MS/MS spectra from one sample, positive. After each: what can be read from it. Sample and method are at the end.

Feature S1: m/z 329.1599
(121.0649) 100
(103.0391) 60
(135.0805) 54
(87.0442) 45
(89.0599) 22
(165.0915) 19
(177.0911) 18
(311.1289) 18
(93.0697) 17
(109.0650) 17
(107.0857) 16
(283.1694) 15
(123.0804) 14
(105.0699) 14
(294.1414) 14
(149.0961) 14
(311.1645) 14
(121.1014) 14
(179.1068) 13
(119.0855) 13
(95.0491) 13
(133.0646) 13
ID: Likely formula C16H24O7 ([M+H]+, ion C16H25O7+). (p = 0.90). Retention time: 6.7 min.
Possible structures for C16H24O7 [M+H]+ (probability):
O=C(O)COCCOCCOCCOCCOc1ccccc1: 0.16
other: 0.84
Assigned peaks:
179.1068: C11H15O2+
177.0911: C11H13O2+
165.0915: C10H13O2+
149.0961: C10H13O+
135.0805: C9H11O+
133.0646: C9H9O+
121.1014: C9H13+
121.0649: C8H9O+
119.0855: C9H11+
109.0650: C7H9O+
107.0857: C8H11+
105.0699: C8H9+
103.0391: C4H7O3+
95.0491: C6H7O+
93.0697: C7H9+
89.0599: C4H9O2+
87.0442: C4H7O2+

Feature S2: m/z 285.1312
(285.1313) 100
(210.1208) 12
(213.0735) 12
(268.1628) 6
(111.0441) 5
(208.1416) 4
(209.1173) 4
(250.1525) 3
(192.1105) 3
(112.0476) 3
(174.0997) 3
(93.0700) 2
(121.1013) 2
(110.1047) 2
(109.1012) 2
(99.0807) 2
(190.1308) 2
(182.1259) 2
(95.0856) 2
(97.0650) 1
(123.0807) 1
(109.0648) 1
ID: Tentative composition C12H22NaO6+. Another ion of the same compound would help confirm this. Retention time: 6.7 min.

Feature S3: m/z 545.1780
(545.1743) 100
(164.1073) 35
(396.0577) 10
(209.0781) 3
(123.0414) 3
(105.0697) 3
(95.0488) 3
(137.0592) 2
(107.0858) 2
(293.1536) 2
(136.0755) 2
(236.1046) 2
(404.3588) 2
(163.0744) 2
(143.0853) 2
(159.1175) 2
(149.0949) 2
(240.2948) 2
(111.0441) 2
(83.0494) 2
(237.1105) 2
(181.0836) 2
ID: Small ions: 164.1073 C10H14NO+, 159.1175 C12H15+, 143.0853 C11H11+, 136.0755 C8H10NO+, 107.0858 C8H11+, 105.0697 C8H9+. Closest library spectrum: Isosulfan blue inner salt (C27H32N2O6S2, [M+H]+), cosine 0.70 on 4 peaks; too weak to name it. Retention time: 6.7 min.

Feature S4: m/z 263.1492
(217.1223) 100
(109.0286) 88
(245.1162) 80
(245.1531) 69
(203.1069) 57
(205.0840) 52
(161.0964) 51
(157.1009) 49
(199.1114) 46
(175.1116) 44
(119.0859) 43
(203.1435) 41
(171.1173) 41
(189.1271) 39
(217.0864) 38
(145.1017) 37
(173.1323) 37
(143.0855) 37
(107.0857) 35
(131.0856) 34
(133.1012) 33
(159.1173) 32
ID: Tentative composition C12H23O6+. This spectrum alone may not be enough to confirm it. Retention time: 6.7 min.

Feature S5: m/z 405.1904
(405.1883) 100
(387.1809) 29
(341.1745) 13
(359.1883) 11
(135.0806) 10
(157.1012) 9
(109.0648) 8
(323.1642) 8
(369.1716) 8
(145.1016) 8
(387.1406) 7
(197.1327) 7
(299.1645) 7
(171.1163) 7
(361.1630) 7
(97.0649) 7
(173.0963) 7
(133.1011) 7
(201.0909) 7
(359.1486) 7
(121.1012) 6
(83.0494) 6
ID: Losses from the precursor: H2O to 387.1809, C2H6O to 359.1486, CH2O2 + H2O to 341.1745. Small ions: 157.1012 C12H13+, 145.1016 C11H13+, 135.0806 C9H11O+, 133.1011 C10H13+, 121.1012 C9H13+, 109.0648 C7H9O+, 97.0649 C6H9O+, 83.0494 C5H7O+. Retention time: 6.7 min.

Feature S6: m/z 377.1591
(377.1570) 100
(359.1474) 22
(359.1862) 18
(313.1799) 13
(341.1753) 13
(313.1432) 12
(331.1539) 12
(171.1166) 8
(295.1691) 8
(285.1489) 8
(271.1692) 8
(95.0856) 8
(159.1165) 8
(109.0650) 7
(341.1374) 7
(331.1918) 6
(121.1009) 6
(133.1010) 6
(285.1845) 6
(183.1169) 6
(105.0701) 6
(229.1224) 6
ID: Losses from the precursor: 2 H2O to 341.1374, CH2O2 to 331.1539, CH2O2 + H2O to 313.1432. Small ions: 171.1166 C13H15+, 133.1010 C10H13+, 121.1009 C9H13+, 109.0650 C7H9O+, 105.0701 C8H9+, 95.0856 C7H11+. Retention time: 6.7 min.

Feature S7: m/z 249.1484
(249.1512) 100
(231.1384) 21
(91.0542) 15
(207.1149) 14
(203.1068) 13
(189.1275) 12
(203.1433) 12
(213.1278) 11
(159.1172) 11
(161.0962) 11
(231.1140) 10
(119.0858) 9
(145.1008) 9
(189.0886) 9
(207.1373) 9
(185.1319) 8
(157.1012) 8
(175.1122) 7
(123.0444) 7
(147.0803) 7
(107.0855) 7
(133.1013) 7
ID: Losses from the precursor: H2O to 231.1384, CH2O2 to 203.1433, C2H6O to 203.1068, C2H4O2 to 189.1275. Small ions: 159.1172 C12H15+, 157.1012 C12H13+, 147.0803 C10H11O+, 133.1013 C10H13+, 123.0444 C7H7O2+, 119.0858 C9H11+, 107.0855 C8H11+, 91.0542 C7H7+. Retention time: 6.7 min.

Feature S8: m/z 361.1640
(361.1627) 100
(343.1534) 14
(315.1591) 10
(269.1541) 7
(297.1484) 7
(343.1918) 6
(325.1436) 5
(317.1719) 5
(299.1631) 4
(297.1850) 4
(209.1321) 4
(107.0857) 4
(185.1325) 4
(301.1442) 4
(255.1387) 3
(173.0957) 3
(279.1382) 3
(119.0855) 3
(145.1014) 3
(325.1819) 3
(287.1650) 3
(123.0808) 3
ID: Losses from the precursor: H2O to 343.1534, 2 H2O to 325.1436, CH2O2 to 315.1591, CH2O2 + H2O to 297.1484. Small ions: 145.1014 C11H13+, 119.0855 C9H11+, 107.0857 C8H11+. Retention time: 6.7 min.

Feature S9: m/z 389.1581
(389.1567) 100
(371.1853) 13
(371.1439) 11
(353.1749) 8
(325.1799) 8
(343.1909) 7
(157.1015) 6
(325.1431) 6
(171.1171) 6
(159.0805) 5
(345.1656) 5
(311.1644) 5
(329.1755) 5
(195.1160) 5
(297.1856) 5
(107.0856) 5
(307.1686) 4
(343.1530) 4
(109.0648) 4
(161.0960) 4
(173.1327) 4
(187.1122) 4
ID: Tentative composition C19H26NaO7+. Retention time: 6.8 min.

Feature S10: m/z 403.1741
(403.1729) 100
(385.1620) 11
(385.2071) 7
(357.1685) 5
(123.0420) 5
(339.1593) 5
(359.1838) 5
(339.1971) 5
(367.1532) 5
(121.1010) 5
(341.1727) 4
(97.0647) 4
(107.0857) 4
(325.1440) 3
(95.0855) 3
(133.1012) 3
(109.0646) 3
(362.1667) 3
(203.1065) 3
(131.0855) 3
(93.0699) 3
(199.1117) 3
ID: Losses from the precursor: 2 H2O to 367.1532, CO2 to 359.1838, CH2O2 to 357.1685. Small ions: 133.1012 C10H13+, 131.0855 C10H11+, 121.1010 C9H13+, 109.0646 C7H9O+, 107.0857 C8H11+, 97.0647 C6H9O+, 95.0855 C7H11+, 93.0699 C7H9+. Retention time: 6.8 min.

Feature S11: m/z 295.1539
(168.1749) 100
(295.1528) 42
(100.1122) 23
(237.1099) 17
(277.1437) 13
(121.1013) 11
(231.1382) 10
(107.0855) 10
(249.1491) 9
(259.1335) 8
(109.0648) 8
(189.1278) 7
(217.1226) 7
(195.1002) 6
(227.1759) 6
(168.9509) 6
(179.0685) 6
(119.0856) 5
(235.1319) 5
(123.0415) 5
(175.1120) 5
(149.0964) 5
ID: Tentative composition C16H23O5+. This scan alone may not settle the call. Retention time: 6.8 min.

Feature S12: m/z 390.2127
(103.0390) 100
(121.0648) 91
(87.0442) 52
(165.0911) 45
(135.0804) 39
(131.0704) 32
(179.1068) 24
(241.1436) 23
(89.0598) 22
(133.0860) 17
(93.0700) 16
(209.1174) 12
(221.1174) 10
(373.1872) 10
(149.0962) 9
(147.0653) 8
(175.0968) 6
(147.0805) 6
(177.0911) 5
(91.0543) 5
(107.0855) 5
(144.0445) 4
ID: [M+NH4]+ of C18H28O8; best candidate, uncertain: O=C(O)COCCOCCOCCOCCOCCOc1ccccc1. (p = 0.53). Retention time: 6.8 min.
Possible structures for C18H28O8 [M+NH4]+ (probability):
O=C(O)COCCOCCOCCOCCOCCOc1ccccc1: 0.53
other: 0.47
Assigned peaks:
373.1872: C18H29O8+
241.1436: C13H21O4+
209.1174: C12H17O3+
179.1068: C11H15O2+
177.0911: C11H13O2+
175.0968: C8H15O4+
165.0911: C10H13O2+
149.0962: C10H13O+
147.0805: C10H11O+
147.0653: C6H11O4+
135.0804: C9H11O+
133.0860: C6H13O3+
131.0704: C6H11O3+
121.0648: C8H9O+
107.0855: C8H11+
103.0390: C4H7O3+
93.0700: C7H9+
91.0543: C7H7+
89.0598: C4H9O2+
87.0442: C4H7O2+

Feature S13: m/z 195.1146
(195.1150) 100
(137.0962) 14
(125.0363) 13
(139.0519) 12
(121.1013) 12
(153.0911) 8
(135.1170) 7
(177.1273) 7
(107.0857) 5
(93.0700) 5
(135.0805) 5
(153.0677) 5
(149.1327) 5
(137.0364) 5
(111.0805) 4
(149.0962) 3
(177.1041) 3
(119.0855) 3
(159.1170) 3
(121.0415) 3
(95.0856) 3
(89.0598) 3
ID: Composition C8H20O3P+; not identified further. Retention time: 6.8 min.

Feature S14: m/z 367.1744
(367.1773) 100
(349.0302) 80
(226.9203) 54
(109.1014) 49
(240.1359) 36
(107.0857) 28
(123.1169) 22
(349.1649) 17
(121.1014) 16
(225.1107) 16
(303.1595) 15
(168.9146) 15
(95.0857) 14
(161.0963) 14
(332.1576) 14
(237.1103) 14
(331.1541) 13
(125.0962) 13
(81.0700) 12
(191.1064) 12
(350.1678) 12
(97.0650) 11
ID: Likely formula C19H26O7 ([M+H]+, ion C19H27O7+). (p = 0.89). Retention time: 6.8 min.
Assigned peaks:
367.1773: precursor
349.1649: C19H25O6+
331.1541: C19H23O5+
303.1595: C18H23O4+
240.1359: C13H20O4+•
191.1064: C12H15O2+
161.0963: C11H13O+
125.0962: C8H13O+
123.1169: C9H15+
121.1014: C9H13+
109.1014: C8H13+
107.0857: C8H11+
97.0650: C6H9O+
95.0857: C7H11+
81.0700: C6H9+

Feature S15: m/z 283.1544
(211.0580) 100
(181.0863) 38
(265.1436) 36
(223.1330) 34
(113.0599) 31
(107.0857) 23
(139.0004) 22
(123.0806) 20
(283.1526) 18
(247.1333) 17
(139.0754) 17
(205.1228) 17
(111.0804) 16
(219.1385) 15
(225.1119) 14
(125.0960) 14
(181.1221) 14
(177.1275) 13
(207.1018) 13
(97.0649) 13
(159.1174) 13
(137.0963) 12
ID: Likely formula C15H22O5 ([M+H]+, ion C15H23O5+). (p = 0.92). Retention time: 6.8 min.
Assigned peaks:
283.1526: precursor
265.1436: C15H21O4+
247.1333: C15H19O3+
225.1119: C12H17O4+
223.1330: C13H19O3+
219.1385: C14H19O2+
207.1018: C12H15O3+
205.1228: C13H17O2+
181.1221: C11H17O2+
181.0863: C10H13O3+
177.1275: C12H17O+
159.1174: C12H15+
139.0754: C8H11O2+
137.0963: C9H13O+
125.0960: C8H13O+
113.0599: C6H9O2+
111.0804: C7H11O+
107.0857: C8H11+
97.0649: C6H9O+

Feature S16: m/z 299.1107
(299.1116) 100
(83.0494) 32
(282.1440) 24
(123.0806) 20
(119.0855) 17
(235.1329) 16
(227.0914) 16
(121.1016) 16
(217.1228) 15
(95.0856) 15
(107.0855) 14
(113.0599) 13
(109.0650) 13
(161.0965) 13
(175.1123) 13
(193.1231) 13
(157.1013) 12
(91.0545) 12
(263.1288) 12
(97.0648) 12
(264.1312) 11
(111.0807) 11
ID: Tentative composition C12H20NaO7+. This scan alone may not settle the call. (p = 0.83). Retention time: 6.9 min.
Possible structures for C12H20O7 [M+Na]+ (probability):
Triethyl citrate, CCOC(=O)CC(O)(CC(=O)OCC)C(=O)OCC: 0.24
other: 0.76
Assigned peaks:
299.1116: precursor
227.0914: C11H15O5+
161.0965: C11H13O+
157.1013: C12H13+
121.1016: C9H13+
119.0855: C9H11+
113.0599: C6H9O2+
111.0807: C7H11O+
109.0650: C7H9O+
107.0855: C8H11+
97.0648: C6H9O+
95.0856: C7H11+
91.0545: C7H7+
83.0494: C5H7O+

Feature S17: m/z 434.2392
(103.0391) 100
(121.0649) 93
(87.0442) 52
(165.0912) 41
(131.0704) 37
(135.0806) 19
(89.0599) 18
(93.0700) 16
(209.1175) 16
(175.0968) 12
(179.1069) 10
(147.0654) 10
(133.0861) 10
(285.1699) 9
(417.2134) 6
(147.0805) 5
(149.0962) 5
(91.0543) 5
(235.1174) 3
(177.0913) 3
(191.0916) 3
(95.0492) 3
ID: [M+NH4]+ of C20H32O9; best candidate, uncertain: O=C(O)COCCOCCOCCOCCOCCOCCOc1ccccc1. (p = 0.53). Retention time: 6.9 min.
Possible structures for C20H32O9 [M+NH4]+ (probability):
O=C(O)COCCOCCOCCOCCOCCOCCOc1ccccc1: 0.53
other: 0.47
Assigned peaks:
417.2134: C20H33O9+
285.1699: C15H25O5+
209.1175: C12H17O3+
179.1069: C11H15O2+
175.0968: C8H15O4+
165.0912: C10H13O2+
149.0962: C10H13O+
147.0805: C10H11O+
147.0654: C6H11O4+
135.0806: C9H11O+
133.0861: C6H13O3+
131.0704: C6H11O3+
121.0649: C8H9O+
103.0391: C4H7O3+
93.0700: C7H9+
91.0543: C7H7+
89.0599: C4H9O2+
87.0442: C4H7O2+

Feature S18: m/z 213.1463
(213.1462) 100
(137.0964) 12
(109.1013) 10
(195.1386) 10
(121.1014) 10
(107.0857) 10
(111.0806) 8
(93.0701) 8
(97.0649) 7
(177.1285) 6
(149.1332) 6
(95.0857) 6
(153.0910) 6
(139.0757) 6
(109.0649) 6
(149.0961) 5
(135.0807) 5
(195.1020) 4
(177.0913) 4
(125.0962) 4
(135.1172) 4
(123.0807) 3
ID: Tentative composition C10H22NaO3+. Another ion of the same compound would help confirm this. Retention time: 6.9 min.

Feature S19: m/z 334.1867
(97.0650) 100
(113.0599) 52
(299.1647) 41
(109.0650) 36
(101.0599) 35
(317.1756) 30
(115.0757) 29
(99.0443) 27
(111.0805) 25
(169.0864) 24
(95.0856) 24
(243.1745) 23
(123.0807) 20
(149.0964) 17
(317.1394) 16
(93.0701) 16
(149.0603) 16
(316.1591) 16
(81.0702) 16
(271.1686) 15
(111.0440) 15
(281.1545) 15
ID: Tentative composition C15H28NO7+. (p = 0.64). Retention time: 7.0 min.
Assigned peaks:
169.0864: C9H13O3+
149.0964: C10H13O+
149.0603: C9H9O2+
115.0757: C6H11O2+
113.0599: C6H9O2+
111.0805: C7H11O+
111.0440: C6H7O2+
109.0650: C7H9O+
101.0599: C5H9O2+
99.0443: C5H7O2+
97.0650: C6H9O+
95.0856: C7H11+
93.0701: C7H9+
81.0702: C6H9+

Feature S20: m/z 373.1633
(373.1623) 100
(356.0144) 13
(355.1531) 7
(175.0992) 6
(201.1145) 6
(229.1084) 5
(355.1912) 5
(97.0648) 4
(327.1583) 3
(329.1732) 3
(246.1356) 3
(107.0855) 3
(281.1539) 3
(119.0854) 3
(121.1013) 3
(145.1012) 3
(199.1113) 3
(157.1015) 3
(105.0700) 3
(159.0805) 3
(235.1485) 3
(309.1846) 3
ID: Likely formula C19H26O6 ([M+Na]+, ion C19H26NaO6+). This scan alone may not settle the call. (p = 0.84). Retention time: 7.0 min.
Possible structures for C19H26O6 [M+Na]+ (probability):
gibberellin A2, CC1(O)CC23CC1CCC2C12CCC(O)C(C)(C(=O)O1)C2C3C(=O)O: 0.34
CC1=C2C(O)C3(C)C(C)CCC(O)C34CC23OC1CC3(CO)C(=O)O4: 0.04
Eurycolactone E, CC1=CC(O)C(O)C2(C)C1CC(=O)C1(C)C3C(=O)OC(C3C)C(O)C12: 0.03
other: 0.59
Assigned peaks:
373.1623: precursor
355.1531: C19H24NaO5+
329.1732: C18H26NaO4+
281.1539: C19H21O2+
235.1485: C18H19+
199.1113: C14H15O+
159.0805: C11H11O+
157.1015: C12H13+
145.1012: C11H13+
121.1013: C9H13+
119.0854: C9H11+
107.0855: C8H11+
105.0700: C8H9+
97.0648: C6H9O+

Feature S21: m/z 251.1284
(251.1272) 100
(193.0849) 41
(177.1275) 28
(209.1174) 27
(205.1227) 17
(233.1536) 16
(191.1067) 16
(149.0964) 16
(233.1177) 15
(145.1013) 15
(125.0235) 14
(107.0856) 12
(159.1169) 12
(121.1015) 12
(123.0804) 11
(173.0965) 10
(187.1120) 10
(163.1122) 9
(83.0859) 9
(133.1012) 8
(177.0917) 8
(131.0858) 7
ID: Composition C14H19O4+; not identified further. (p = 1.00). Retention time: 7.0 min.
Assigned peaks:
251.1272: precursor
233.1177: C14H17O3+
209.1174: C12H17O3+
205.1227: C13H17O2+
191.1067: C12H15O2+
187.1120: C13H15O+
177.1275: C12H17O+
177.0917: C11H13O2+
173.0965: C12H13O+
163.1122: C11H15O+
159.1169: C12H15+
149.0964: C10H13O+
145.1013: C11H13+
133.1012: C10H13+
131.0858: C10H11+
125.0235: C6H5O3+
121.1015: C9H13+
107.0856: C8H11+
83.0859: C6H11+

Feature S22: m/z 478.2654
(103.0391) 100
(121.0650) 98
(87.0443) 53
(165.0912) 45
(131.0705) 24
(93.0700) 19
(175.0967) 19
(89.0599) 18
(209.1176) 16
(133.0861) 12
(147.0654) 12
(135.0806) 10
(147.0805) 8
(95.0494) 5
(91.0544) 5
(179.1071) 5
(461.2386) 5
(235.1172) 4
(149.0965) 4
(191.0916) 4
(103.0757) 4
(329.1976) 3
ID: [M+NH4]+ of C22H36O10; best candidate, uncertain: O=C(O)COCCOCCOCCOCCOCCOCCOCCOc1ccccc1. (p = 0.53). Retention time: 7.0 min.
Possible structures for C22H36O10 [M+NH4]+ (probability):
O=C(O)COCCOCCOCCOCCOCCOCCOCCOc1ccccc1: 0.53
other: 0.47
Assigned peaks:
461.2386: C22H37O10+
235.1172: C10H19O6+
209.1176: C12H17O3+
179.1071: C11H15O2+
175.0967: C8H15O4+
165.0912: C10H13O2+
147.0805: C10H11O+
147.0654: C6H11O4+
135.0806: C9H11O+
133.0861: C6H13O3+
131.0705: C6H11O3+
121.0650: C8H9O+
103.0391: C4H7O3+
95.0494: C6H7O+
93.0700: C7H9+
91.0544: C7H7+
89.0599: C4H9O2+
87.0443: C4H7O2+

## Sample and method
Source given for the study: environmental samples
Mass spectrometer: Q Exactive
Sample metadata: setting: dark incubation experiment; extract: PPL solid-phase extraction, methanol eluate; material: seawater dissolved organic matter extract
Data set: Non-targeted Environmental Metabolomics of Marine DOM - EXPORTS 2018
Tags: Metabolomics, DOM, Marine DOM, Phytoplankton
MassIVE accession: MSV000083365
